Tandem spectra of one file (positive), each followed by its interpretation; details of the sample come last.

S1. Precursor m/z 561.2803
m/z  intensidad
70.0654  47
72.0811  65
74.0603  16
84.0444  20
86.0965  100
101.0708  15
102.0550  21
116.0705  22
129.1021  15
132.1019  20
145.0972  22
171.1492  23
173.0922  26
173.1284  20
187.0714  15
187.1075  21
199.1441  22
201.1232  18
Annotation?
Low-mass fragments fit 86.0965 C5H12N+, 72.0811 C4H10N+, 70.0654 C4H8N+. Possible markers: 86.0965 (leucine or isoleucine immonium), 70.0654 (proline immonium). tR 98 s.

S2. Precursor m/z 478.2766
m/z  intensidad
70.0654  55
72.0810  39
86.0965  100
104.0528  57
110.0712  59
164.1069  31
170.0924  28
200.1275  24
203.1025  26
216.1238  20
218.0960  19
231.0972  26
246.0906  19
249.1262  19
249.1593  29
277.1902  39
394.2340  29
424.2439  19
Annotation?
Losses from the precursor: 3 H2O to 424.2439. Ion formula probably C21H40N3O9+. The call may need more than this one scan. tR 100 s.

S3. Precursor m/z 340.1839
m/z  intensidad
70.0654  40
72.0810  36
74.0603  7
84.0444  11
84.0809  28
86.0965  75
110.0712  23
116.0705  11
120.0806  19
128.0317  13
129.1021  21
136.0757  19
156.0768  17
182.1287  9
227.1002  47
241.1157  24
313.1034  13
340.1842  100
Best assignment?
Ion C14H27N3NaO5+, likely [M+Na]+ of C14H27N3O5; structure open. tR 100 s.

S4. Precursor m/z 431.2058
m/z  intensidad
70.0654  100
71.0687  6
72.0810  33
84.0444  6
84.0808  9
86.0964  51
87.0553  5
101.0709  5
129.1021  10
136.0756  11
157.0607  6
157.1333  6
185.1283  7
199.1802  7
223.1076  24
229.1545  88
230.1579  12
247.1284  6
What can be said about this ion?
Low-mass fragments fit 86.0964 C5H12N+, 72.0810 C4H10N+, 70.0654 C4H8N+. Possible markers: 86.0964 (leucine or isoleucine immonium), 70.0654 (proline immonium). tR 99 s.

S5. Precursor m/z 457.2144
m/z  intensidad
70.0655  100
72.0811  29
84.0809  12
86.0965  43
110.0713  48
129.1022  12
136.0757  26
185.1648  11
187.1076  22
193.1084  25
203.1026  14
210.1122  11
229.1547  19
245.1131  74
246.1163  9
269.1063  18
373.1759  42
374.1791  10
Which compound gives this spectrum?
Low-mass fragments fit 86.0965 C5H12N+, 72.0811 C4H10N+, 70.0655 C4H8N+. Possible markers: 86.0965 (leucine or isoleucine immonium), 70.0655 (proline immonium). tR 98 s.

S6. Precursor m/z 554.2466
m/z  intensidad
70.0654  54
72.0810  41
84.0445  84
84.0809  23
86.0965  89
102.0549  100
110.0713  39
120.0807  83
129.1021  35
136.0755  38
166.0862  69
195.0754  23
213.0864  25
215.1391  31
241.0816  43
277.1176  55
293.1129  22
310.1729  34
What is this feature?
Low-mass fragments fit 102.0549 C4H8NO2+, 86.0965 C5H12N+, 84.0445 C4H6NO+. Possible markers: 86.0965 (leucine or isoleucine immonium), 84.0445 (glutamate or glutamine fragment). tR 105 s.

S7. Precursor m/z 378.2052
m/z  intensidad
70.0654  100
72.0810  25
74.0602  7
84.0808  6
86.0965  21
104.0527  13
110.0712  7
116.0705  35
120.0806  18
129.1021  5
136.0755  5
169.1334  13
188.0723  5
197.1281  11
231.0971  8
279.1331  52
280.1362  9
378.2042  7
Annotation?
Ion formula probably C19H28N3O5+. This scan alone may not settle the call. tR 99 s.
Candidates for C19H27N3O5 [M+H]+, with the chance of each: Val-Tyr-Pro, CC(C)C(N)C(=O)NC(Cc1ccc(O)cc1)C(=O)N1CCCC1C(=O)O: 0.17; Tyr-Val-Pro, CC(C)C(NC(=O)C(N)Cc1ccc(O)cc1)C(=O)N1CCCC1C(=O)O: 0.12; something else: 0.71

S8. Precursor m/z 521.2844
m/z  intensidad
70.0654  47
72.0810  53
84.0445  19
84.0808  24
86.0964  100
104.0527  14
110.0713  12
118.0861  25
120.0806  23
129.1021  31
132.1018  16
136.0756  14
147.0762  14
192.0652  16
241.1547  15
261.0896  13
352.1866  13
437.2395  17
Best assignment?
Low-mass fragments fit 86.0964 C5H12N+, 72.0810 C4H10N+, 70.0654 C4H8N+. Possible markers: 86.0964 (leucine or isoleucine immonium), 70.0654 (proline immonium). Candidate ion formulas, none certain: C27H41N2O8+, score 0.11. tR 100 s.

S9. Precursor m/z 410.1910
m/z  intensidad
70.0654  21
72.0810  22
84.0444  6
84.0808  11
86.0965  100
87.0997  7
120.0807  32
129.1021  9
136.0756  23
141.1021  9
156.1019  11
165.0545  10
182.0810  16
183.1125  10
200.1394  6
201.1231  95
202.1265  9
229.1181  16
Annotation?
[M+H]+ of C19H27N3O7; a weak lead is Ile-Asp-Tyr, CCC(C)C(N)C(=O)NC(CC(=O)O)C(=O)NC(Cc1ccc(O)cc1)C(=O)O or something close to it. Class: Polypeptides. tR 106 s.
Candidates for C19H27N3O7 [M+H]+, with the chance of each: Ile-Asp-Tyr, CCC(C)C(N)C(=O)NC(CC(=O)O)C(=O)NC(Cc1ccc(O)cc1)C(=O)O: 0.37; Leu-Asp-Tyr, CC(C)CC(N)C(=O)NC(CC(=O)O)C(=O)NC(Cc1ccc(O)cc1)C(=O)O: 0.08; something else: 0.55

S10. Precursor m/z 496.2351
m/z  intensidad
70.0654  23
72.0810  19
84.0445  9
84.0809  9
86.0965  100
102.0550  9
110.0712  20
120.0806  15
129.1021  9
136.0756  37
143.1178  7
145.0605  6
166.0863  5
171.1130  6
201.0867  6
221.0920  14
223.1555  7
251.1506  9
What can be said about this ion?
Ion C20H35N5NaO8+, likely [M+Na]+ of C20H35N5O8; structure open. Another ion of the same compound would help confirm this. tR 107 s.

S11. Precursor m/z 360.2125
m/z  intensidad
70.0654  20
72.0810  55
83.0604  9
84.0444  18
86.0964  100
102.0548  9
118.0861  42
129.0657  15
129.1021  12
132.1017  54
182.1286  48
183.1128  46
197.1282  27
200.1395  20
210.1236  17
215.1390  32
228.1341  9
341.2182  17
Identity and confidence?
[M+H]+ of C16H29N3O6; a weak lead is Glu-Val-Ile, CCC(C)C(NC(=O)C(NC(=O)C(N)CCC(=O)O)C(C)C)C(=O)O or something close to it. tR 101 s.
Candidates for C16H29N3O6 [M+H]+, with the chance of each: Glu-Val-Ile, CCC(C)C(NC(=O)C(NC(=O)C(N)CCC(=O)O)C(C)C)C(=O)O: 0.24; Glu-Val-Leu, CC(C)CC(NC(=O)C(NC(=O)C(N)CCC(=O)O)C(C)C)C(=O)O: 0.13; something else: 0.63

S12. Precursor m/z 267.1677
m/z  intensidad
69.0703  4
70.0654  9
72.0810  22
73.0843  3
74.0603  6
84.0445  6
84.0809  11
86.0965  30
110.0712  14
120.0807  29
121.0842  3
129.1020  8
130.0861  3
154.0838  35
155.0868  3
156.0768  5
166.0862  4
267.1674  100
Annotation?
[M+Na]+ of C12H24N2O3; a weak lead is Leucylleucine, CC(C)CC(N)C(=O)NC(CC(C)C)C(=O)O or something close to it. Class: Carboxylic acids and derivatives. tR 107 s.
Candidates for C12H24N2O3 [M+Na]+, with the chance of each: Isoleucylisoleucine, CCC(C)C(N)C(=O)NC(C(=O)O)C(C)CC: 0.06; H-Ile-Leu-OH, CCC(C)C(N)C(=O)NC(CC(C)C)C(=O)O: 0.04; Leucylleucine, CC(C)CC(N)C(=O)NC(CC(C)C)C(=O)O: 0.04; something else: 0.86

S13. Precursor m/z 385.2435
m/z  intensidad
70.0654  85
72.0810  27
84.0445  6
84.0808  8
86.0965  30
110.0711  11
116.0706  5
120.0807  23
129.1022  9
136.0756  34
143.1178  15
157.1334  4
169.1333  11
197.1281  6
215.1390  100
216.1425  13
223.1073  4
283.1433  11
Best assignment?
Ion C18H33N4O5+, likely [M+H]+ of C18H32N4O5; structure open. tR 103 s.

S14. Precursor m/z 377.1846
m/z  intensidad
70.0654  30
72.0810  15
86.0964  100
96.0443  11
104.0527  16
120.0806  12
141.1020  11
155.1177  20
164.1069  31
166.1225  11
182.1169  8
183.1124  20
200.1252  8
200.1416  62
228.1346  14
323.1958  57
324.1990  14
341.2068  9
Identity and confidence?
[M+H]+ of C15H28N4O5S; a weak lead is Asn-Met-Ile, CCC(C)C(NC(=O)C(CCSC)NC(=O)C(N)CC(N)=O)C(=O)O or something close to it. tR 102 s.

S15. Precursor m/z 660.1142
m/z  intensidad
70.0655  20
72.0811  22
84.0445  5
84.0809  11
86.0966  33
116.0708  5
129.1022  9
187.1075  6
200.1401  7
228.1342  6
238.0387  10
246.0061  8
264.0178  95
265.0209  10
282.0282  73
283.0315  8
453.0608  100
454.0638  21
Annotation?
Low-mass fragments fit 86.0966 C5H12N+, 72.0811 C4H10N+, 70.0655 C4H8N+. Possible markers: 86.0966 (leucine or isoleucine immonium), 70.0655 (proline immonium). tR 97 s.

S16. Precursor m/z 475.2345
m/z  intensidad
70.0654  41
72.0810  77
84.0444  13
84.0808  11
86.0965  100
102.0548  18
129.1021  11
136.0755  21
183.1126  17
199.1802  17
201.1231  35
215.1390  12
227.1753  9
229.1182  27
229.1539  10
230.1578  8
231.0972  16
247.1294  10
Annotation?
Low-mass fragments fit 86.0965 C5H12N+, 72.0810 C4H10N+, 70.0654 C4H8N+. Possible markers: 86.0965 (leucine or isoleucine immonium), 70.0654 (proline immonium). tR 102 s.

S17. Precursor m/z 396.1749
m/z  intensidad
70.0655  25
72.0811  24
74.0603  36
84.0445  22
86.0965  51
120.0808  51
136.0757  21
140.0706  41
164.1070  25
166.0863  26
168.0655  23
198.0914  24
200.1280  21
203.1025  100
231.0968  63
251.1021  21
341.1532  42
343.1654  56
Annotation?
[M+H]+ of C18H25N3O7; a weak lead is Thr-Glu-Phe, CC(O)C(N)C(=O)NC(CCC(=O)O)C(=O)NC(Cc1ccccc1)C(=O)O or something close to it. tR 97 s.
Candidates for C18H25N3O7 [M+H]+, with the chance of each: Thr-Glu-Phe, CC(O)C(N)C(=O)NC(CCC(=O)O)C(=O)NC(Cc1ccccc1)C(=O)O: 0.64; Glu-Thr-Phe, CC(O)C(NC(=O)C(N)CCC(=O)O)C(=O)NC(Cc1ccccc1)C(=O)O: 0.07; something else: 0.29

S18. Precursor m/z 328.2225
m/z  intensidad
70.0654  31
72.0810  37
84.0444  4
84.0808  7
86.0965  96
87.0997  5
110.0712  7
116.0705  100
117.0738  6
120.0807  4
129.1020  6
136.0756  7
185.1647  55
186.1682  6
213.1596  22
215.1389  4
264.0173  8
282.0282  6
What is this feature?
[M+H]+ of C16H29N3O4; a weak lead is Leu-Val-Pro, CC(C)CC(N)C(=O)NC(C(=O)N1CCCC1C(=O)O)C(C)C or something close to it. tR 100 s.
Candidates for C16H29N3O4 [M+H]+, with the chance of each: Ile-Val-Pro, CCC(C)C(N)C(=O)NC(C(=O)N1CCCC1C(=O)O)C(C)C: 0.10; Val-Ile-Pro, CCC(C)C(NC(=O)C(N)C(C)C)C(=O)N1CCCC1C(=O)O: 0.08; Leu-Val-Pro, CC(C)CC(N)C(=O)NC(C(=O)N1CCCC1C(=O)O)C(C)C: 0.06; Val-Leu-Pro, CC(C)CC(NC(=O)C(N)C(C)C)C(=O)N1CCCC1C(=O)O: 0.04; something else: 0.72

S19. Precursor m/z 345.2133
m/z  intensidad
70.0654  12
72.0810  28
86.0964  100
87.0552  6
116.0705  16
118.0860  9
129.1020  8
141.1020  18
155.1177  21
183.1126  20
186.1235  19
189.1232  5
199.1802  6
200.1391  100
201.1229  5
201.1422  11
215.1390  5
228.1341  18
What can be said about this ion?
[M+H]+ of C15H28N4O5; a weak lead is Asn-Ile-Val, CCC(C)C(NC(=O)C(N)CC(N)=O)C(=O)NC(C(=O)O)C(C)C or something close to it. tR 98 s.
Candidates for C15H28N4O5 [M+H]+, with the chance of each: Asn-Ile-Val, CCC(C)C(NC(=O)C(N)CC(N)=O)C(=O)NC(C(=O)O)C(C)C: 0.29; Asn-Leu-Val, CC(C)CC(NC(=O)C(N)CC(N)=O)C(=O)NC(C(=O)O)C(C)C: 0.07; something else: 0.64

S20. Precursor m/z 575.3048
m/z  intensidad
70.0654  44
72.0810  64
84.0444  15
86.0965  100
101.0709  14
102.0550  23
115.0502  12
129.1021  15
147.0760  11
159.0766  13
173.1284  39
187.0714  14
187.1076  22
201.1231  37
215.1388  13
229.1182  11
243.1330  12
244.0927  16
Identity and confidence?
Ion C24H43N6O10+, likely [M+H]+ of C24H42N6O10; structure open. This scan alone may not settle the call. tR 102 s.

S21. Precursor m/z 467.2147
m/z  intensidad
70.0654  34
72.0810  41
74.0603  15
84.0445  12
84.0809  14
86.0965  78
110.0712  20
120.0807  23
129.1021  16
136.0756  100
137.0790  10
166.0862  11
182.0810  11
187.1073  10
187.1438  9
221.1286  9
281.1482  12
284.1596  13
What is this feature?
Ion formula probably C19H32N4NaO8+. Another ion of the same compound would help confirm this. tR 100 s.

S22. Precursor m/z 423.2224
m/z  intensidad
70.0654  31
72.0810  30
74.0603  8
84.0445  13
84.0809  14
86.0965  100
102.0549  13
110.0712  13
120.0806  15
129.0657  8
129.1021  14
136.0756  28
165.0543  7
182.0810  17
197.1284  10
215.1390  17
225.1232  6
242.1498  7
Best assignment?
[M+H]+ of C20H30N4O6; a weak lead is Gln-Leu-Tyr, CC(C)CC(NC(=O)C(N)CCC(N)=O)C(=O)NC(Cc1ccc(O)cc1)C(=O)O or something close to it. tR 105 s.

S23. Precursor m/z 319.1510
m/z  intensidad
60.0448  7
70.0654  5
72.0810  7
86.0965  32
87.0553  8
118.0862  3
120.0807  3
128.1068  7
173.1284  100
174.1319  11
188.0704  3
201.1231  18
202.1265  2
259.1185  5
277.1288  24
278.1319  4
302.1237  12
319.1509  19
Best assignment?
Losses from the precursor: NH3 to 302.1237. Ion formula probably C14H19N6O3+. This scan alone may not settle the call. tR 98 s.

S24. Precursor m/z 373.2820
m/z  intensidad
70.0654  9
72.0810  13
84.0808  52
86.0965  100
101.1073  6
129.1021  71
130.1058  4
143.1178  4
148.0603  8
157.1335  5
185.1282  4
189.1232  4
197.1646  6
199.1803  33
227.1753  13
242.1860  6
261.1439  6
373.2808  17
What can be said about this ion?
Ion C18H37N4O4+, likely [M+H]+ of C18H36N4O4; structure open. tR 98 s.
Candidates for C18H36N4O4 [M+H]+, with the chance of each: Lys-Leu-Leu, CC(C)CC(NC(=O)C(CC(C)C)NC(=O)C(N)CCCCN)C(=O)O: 0.08; Lys-Leu-Ile, CCC(C)C(NC(=O)C(CC(C)C)NC(=O)C(N)CCCCN)C(=O)O: 0.04; Lys-Ile-Leu, CCC(C)C(NC(=O)C(N)CCCCN)C(=O)NC(CC(C)C)C(=O)O: 0.04; Lys-Ile-Ile, CCC(C)C(NC(=O)C(NC(=O)C(N)CCCCN)C(C)CC)C(=O)O: 0.04; something else: 0.80

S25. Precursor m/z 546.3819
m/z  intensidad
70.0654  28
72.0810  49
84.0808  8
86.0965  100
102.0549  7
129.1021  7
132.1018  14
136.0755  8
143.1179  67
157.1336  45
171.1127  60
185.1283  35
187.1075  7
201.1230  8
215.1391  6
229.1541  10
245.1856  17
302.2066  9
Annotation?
Low-mass fragments fit 86.0965 C5H12N+, 72.0810 C4H10N+, 70.0654 C4H8N+. Possible markers: 86.0965 (leucine or isoleucine immonium), 70.0654 (proline immonium). tR 104 s.

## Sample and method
Organism: Mus musculus
MS platform: Q Exactive
Preparation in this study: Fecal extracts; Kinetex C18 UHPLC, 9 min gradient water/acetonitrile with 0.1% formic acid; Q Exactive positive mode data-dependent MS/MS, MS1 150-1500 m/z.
Material: feces
Strain: C57BL/6N
Method: C18 UHPLC, Q Exactive, positive mode
Study: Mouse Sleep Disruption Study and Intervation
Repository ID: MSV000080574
